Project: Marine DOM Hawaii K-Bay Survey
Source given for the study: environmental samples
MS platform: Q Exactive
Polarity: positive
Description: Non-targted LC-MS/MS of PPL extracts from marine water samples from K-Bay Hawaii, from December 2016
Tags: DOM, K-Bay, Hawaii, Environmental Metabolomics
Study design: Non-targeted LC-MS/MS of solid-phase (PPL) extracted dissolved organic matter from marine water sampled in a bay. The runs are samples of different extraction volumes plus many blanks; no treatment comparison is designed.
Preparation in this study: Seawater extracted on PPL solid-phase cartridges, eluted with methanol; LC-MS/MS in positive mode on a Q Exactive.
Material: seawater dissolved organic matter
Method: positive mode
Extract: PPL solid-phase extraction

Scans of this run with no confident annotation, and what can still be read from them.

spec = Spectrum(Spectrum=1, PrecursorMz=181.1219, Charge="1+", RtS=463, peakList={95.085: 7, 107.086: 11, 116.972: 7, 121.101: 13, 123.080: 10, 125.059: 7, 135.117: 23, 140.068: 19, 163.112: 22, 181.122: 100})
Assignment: Low-mass fragments fit 163.112 C11H15O+, 135.117 C10H15+, 121.101 C9H13+, 107.086 C8H11+, 95.085 C7H11+.

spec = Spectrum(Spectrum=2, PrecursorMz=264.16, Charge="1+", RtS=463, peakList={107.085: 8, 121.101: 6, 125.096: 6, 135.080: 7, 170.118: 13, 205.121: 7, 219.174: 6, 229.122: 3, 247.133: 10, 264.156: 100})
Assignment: Low-mass fragments fit 170.118 C9H16NO2+, 125.096 C8H13O+, 121.101 C9H13+, 107.085 C8H11+.

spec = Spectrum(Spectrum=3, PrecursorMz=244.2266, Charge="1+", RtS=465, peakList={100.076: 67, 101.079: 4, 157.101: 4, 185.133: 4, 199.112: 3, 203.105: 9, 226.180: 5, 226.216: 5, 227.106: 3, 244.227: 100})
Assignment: Low-mass fragments fit 100.076 C5H10NO+.

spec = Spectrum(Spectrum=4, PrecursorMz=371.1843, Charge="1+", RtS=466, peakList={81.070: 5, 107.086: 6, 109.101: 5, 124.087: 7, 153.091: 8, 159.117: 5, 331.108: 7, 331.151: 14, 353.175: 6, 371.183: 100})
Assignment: Low-mass fragments fit 159.117 C12H15+, 124.087 C6H10N3+, 109.101 C8H13+, 107.086 C8H11+, 81.070 C6H9+.

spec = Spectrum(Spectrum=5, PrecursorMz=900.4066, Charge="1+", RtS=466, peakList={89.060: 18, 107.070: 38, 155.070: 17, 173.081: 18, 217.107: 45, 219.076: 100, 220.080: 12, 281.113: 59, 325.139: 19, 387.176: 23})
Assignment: Low-mass fragments fit 155.070 C8H11O3+, 107.070 C4H11O3+, 89.060 C4H9O2+. Possible markers: 89.060 (polyethylene glycol unit).

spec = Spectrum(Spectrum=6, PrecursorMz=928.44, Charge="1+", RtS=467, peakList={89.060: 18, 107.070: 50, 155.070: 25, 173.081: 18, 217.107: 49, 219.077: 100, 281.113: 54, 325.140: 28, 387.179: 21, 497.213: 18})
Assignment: Low-mass fragments fit 155.070 C8H11O3+, 107.070 C4H11O3+, 89.060 C4H9O2+. Possible markers: 89.060 (polyethylene glycol unit).

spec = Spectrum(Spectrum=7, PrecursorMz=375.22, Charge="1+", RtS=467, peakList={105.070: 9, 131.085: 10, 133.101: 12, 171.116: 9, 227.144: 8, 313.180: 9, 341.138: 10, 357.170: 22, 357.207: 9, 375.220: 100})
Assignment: Low-mass fragments fit 171.116 C13H15+, 133.101 C10H13+, 131.085 C10H11+, 105.070 C8H9+.

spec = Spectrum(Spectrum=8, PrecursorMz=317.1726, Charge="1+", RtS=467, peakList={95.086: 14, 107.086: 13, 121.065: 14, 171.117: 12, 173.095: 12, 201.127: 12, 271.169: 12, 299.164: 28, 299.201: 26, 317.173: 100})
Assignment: Low-mass fragments fit 121.065 C8H9O+, 107.086 C8H11+, 95.086 C7H11+.

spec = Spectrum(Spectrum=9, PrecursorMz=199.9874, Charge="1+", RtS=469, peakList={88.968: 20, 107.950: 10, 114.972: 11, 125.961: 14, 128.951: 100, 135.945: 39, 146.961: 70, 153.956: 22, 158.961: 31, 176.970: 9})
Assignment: Likely inorganic or metal-containing ion.

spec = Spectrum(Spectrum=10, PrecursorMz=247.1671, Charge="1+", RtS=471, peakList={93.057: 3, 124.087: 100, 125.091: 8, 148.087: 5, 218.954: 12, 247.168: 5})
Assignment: The ion at 124.087 would be the monomer if this is a proton-bound dimer. Low-mass fragments fit 148.087 C8H10N3+, 124.087 C6H10N3+.

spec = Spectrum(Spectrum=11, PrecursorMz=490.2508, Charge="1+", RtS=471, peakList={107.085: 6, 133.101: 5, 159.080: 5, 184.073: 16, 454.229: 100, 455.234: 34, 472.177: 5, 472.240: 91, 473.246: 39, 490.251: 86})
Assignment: Low-mass fragments fit 107.085 C8H11+.

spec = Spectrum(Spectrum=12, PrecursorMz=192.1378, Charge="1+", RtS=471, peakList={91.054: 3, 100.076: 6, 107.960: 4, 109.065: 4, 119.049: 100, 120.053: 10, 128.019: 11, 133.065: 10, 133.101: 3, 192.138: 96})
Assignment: Low-mass fragments fit 100.076 C5H10NO+.

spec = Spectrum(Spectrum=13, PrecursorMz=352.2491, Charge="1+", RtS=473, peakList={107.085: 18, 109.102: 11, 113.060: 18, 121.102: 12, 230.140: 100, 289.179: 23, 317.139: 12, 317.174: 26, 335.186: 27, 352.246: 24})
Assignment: Low-mass fragments fit 121.102 C9H13+, 113.060 C6H9O2+, 109.102 C8H13+, 107.085 C8H11+.

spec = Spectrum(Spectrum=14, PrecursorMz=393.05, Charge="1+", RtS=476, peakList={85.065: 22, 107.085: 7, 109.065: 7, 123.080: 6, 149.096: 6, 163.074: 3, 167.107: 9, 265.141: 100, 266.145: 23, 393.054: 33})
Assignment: Low-mass fragments fit 149.096 C10H13O+, 123.080 C8H11O+, 109.065 C7H9O+, 107.085 C8H11+, 85.065 C5H9O+.

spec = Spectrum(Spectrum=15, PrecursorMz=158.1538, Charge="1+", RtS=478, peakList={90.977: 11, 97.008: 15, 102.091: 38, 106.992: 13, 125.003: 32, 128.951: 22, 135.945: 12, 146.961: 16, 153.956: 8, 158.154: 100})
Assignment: Low-mass fragments fit 102.091 C5H12NO+.

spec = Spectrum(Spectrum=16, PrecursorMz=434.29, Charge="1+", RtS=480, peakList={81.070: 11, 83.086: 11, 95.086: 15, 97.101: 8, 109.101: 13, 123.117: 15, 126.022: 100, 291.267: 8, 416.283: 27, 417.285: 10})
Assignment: Low-mass fragments fit 123.117 C9H15+, 109.101 C8H13+, 97.101 C7H13+, 95.086 C7H11+, 83.086 C6H11+, 81.070 C6H9+.

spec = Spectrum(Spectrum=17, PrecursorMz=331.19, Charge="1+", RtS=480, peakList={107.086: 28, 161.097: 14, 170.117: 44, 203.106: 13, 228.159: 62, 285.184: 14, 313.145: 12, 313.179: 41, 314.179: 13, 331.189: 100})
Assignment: Low-mass fragments fit 107.086 C8H11+.

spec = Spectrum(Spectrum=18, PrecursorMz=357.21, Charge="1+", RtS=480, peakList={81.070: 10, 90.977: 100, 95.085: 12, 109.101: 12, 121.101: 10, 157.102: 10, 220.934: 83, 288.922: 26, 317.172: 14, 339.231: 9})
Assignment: Low-mass fragments fit 157.102 C12H13+, 121.101 C9H13+, 109.101 C8H13+, 95.085 C7H11+, 81.070 C6H9+.

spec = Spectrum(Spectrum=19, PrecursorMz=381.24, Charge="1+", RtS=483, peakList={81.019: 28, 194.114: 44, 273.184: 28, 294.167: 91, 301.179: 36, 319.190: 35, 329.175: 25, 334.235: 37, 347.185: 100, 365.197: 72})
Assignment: Not annotated.

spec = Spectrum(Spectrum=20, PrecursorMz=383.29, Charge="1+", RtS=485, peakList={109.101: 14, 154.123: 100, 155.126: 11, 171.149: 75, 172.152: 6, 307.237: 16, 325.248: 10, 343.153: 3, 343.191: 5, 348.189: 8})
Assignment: Low-mass fragments fit 171.149 C9H19N2O+, 154.123 C9H16NO+, 109.101 C8H13+.

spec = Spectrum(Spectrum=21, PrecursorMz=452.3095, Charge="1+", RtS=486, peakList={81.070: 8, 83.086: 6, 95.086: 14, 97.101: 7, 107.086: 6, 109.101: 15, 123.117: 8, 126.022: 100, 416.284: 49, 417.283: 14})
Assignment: Low-mass fragments fit 123.117 C9H15+, 109.101 C8H13+, 107.086 C8H11+, 97.101 C7H13+, 95.086 C7H11+, 83.086 C6H11+, 81.070 C6H9+.

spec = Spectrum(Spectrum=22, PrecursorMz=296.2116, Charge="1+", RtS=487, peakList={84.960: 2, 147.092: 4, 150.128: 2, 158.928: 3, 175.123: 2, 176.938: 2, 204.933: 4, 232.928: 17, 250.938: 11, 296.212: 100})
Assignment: Low-mass fragments fit 150.128 C10H16N+, 147.092 C9H11N2+.

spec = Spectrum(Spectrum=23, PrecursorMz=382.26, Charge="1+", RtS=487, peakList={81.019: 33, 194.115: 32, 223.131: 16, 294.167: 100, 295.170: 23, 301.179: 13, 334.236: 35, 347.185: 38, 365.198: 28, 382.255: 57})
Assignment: Unassigned.

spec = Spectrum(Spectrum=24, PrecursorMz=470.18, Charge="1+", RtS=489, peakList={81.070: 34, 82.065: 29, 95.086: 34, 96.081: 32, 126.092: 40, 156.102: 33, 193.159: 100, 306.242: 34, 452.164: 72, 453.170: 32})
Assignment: Low-mass fragments fit 156.102 C8H14NO2+, 126.092 C7H12NO+, 96.081 C6H10N+, 95.086 C7H11+, 82.065 C5H8N+, 81.070 C6H9+.

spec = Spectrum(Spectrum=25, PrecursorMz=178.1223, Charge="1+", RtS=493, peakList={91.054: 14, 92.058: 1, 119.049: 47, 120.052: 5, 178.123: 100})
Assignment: Low-mass fragments fit 91.054 C7H7+. Possible markers: 91.054 (benzyl or tropylium).

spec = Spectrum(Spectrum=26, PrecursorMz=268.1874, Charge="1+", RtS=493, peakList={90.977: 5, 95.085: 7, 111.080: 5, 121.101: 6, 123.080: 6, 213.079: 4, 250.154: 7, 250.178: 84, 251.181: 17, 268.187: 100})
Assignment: No confident match or formula.

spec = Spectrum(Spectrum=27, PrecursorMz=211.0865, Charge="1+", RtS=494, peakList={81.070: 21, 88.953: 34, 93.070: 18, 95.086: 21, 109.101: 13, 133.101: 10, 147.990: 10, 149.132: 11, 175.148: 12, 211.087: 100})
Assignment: Low-mass fragments fit 133.101 C10H13+, 109.101 C8H13+, 95.086 C7H11+, 81.070 C6H9+.

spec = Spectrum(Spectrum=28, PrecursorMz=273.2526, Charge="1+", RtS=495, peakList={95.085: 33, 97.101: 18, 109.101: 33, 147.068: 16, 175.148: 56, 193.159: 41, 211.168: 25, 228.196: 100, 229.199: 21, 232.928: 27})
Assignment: Low-mass fragments fit 97.101 C7H13+.

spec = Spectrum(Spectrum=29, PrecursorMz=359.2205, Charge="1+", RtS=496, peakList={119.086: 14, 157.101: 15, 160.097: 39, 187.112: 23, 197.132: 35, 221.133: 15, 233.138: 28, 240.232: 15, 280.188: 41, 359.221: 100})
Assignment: Low-mass fragments fit 157.101 C12H13+, 119.086 C9H11+.

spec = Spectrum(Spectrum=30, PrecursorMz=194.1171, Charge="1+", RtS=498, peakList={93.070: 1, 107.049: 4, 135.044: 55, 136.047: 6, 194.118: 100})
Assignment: Low-mass fragments fit 107.049 C7H7O+.
